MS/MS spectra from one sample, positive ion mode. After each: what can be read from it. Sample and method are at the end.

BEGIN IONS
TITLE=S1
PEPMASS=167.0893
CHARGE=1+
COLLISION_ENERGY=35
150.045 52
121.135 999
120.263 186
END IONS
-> Best ion formula, uncertain: C9H12NO2+. The selected precursor is its M+1 isotope peak. Eluted at 883 s.

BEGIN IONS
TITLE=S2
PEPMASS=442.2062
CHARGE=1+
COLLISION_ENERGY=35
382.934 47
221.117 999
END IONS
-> Reads as siloxane background ion. This scan alone may not settle the call. (p = 0.93). Eluted at 892 s.

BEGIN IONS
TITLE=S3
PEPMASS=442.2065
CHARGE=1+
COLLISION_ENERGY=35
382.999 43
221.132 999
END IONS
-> Reads as siloxane background ion. This scan alone may not settle the call. (p = 0.93). Eluted at 902 s.

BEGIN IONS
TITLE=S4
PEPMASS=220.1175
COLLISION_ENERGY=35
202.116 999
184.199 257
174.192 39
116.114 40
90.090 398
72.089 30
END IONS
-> Composition C9H18NO5+; not identified further. This scan alone may not settle the call. Much of the strong signal is not assigned to this ion. Eluted at 907 s.

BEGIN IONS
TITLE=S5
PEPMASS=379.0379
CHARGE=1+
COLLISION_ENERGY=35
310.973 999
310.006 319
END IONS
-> Reads as inorganic or metal-containing ion. This scan alone may not settle the call. (p = 0.78). Eluted at 960 s.

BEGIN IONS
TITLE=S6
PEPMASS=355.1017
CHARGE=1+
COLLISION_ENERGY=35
163.053 999 C13H7+
145.156 34
END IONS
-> [M+H]+ of C16H18O9; probably Chlorogenic Acid, O=C(C=Cc1ccc(O)c(O)c1)OC1CC(O)(C(=O)O)CC(O)C1O or a near isomer. This scan alone may not settle the call. (p = 0.81). Eluted at 995 s.
Ranked candidates for C16H18O9 [M+H]+: Chlorogenic Acid, O=C(C=Cc1ccc(O)c(O)c1)OC1CC(O)(C(=O)O)CC(O)C1O (0.43) | Cryptochlorogenic acid, O=C(C=Cc1ccc(O)c(O)c1)OC1C(O)CC(O)(C(=O)O)CC1O (0.10) | 1-Caffeoylquinic acid, O=C(C=Cc1ccc(O)c(O)c1)OC1(C(=O)O)CC(O)C(O)C(O)C1 (0.08) | O=C(C=Cc1ccc(O)c(O)c1)OC1CC(O)C(C(=O)O)C(O)C1O (0.03) | O=C(C=Cc1ccc(O)c(O)c1)OC(=O)C1(O)CC(O)C(O)C(O)C1 (0.03) | not listed (0.33)

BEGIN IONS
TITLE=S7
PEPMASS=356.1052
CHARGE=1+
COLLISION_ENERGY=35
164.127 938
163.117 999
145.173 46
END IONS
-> Composition C16H19O9+; not identified further. The selected precursor is its M+1 isotope peak. Eluted at 998 s.

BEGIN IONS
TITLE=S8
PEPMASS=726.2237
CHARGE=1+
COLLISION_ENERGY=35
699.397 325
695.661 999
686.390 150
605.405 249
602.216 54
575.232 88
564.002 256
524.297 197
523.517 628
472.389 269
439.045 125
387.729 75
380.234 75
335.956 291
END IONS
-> Composition C32H40NO18+; not identified further. This ion alone may not settle the call. Much of the strong signal is not assigned to this ion. Eluted at 998 s.

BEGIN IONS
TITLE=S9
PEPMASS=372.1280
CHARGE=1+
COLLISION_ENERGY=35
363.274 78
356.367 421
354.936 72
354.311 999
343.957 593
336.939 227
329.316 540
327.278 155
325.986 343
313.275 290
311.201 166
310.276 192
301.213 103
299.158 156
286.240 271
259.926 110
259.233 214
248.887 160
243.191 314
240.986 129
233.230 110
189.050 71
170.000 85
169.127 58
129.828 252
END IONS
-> Composition C16H22NO9+; not identified further. This ion alone may not settle the call. Much of the strong signal is not assigned to this ion. Eluted at 999 s.

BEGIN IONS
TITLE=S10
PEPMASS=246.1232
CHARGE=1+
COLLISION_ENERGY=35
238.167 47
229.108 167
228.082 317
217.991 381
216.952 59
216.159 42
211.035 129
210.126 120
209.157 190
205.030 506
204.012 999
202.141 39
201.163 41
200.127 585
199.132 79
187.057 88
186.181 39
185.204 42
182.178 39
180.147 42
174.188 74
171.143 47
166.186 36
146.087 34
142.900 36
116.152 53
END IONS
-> Best ion formula, uncertain: C13H16N3O2+. This scan alone may not settle the call. Much of the strong signal is not assigned to this ion. Eluted at 1029 s.

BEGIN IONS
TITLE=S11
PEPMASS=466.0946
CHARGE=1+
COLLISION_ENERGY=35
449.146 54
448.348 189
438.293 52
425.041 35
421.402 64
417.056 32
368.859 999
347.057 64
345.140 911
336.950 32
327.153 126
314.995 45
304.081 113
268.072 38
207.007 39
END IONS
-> Reads as inorganic or metal-containing ion. This scan alone may not settle the call. (p = 0.77). Eluted at 1041 s.

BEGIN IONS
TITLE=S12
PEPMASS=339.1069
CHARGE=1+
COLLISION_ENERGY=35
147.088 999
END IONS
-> Reads as siloxane background ion. This scan alone may not settle the call. (p = 0.93). Eluted at 1094 s.

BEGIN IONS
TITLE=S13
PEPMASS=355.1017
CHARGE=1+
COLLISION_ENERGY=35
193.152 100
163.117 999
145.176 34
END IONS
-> Composition C16H19O9+; not identified further. This scan alone may not settle the call. Much of the strong signal is not assigned to this ion. Eluted at 1102 s.

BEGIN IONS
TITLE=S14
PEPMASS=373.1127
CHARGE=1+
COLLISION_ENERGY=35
211.045 999 C6H11O8+
193.045 33
153.147 135
END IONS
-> Best ion formula, uncertain: C16H21O10+. This ion alone may not settle the call. (p = 0.85). Eluted at 1113 s.

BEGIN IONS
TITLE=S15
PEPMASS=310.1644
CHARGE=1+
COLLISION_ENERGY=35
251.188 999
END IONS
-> Best ion formula, uncertain: C16H24NO5+. This scan alone may not settle the call. Much of the strong signal is not assigned to this ion. Eluted at 1157 s.

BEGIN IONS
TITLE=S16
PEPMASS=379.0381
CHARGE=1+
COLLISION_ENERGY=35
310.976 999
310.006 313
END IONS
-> Reads as inorganic or metal-containing ion. This scan alone may not settle the call. (p = 0.78). Eluted at 1186 s.

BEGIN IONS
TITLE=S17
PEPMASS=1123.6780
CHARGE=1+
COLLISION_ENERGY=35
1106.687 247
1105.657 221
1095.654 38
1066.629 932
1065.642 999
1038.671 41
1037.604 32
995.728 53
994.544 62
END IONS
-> Best ion formula, uncertain: C60H92N8NaO11+. Eluted at 1206 s.

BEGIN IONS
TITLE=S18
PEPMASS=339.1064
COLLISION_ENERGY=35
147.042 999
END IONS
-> Reads as siloxane background ion. This scan alone may not settle the call. (p = 0.93). Eluted at 1210 s.

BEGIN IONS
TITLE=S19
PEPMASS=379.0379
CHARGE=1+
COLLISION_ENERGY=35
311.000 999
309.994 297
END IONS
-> Reads as inorganic or metal-containing ion. This scan alone may not settle the call. (p = 0.78). Eluted at 1217 s.

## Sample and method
Organism listed for the study: Brassica oleracea var. capitata
Instrument: LTQ-FT (Thermo Fisher Scientific)
Sample: cultivar: Kanroku; tissue: leaf; organism: Brassica oleracea var. capitata
Dataset: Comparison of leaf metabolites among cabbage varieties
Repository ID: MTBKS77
